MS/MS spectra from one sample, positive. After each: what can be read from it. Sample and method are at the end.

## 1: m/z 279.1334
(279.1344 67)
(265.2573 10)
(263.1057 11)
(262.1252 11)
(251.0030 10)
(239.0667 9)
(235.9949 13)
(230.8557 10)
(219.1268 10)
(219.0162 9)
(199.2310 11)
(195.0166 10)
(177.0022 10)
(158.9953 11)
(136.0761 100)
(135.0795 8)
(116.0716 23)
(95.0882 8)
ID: C14H19N2O4+; most likely C14H18N2O4 as [M+H]+. No structure assigned. This scan alone may not settle the call. Retention 1.9 min.
Peaks: 116.0716 C5H10NO2+; 135.0795 C9H11O+; 136.0761 C8H10NO+; 279.1344 precursor

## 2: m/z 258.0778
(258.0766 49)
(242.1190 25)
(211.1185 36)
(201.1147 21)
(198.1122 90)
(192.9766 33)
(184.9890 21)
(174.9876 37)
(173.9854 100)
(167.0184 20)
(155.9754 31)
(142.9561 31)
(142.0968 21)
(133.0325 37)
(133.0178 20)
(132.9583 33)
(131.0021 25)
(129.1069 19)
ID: Best ion formula, uncertain: C9H17NNaO4S+. This ion alone may not settle the call. Some main peaks are unassigned, so the spectrum may be mixed. Retention 1.8 min.

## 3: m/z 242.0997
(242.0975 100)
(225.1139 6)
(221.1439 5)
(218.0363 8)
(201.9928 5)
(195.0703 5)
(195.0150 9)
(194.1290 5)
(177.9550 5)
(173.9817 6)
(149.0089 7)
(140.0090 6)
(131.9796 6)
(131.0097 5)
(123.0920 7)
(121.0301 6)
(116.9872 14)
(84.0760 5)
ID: Low-mass fragments fit 123.0920 C7H11N2+. Retention 1.8 min.

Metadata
Species: Mus musculus
Instrument: maXis
Study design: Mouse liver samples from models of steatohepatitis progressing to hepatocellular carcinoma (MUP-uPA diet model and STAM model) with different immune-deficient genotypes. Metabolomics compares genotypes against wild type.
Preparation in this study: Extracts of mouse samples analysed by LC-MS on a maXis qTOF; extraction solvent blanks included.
Sample: model: MUP-uPA; genotype: wild type
Title: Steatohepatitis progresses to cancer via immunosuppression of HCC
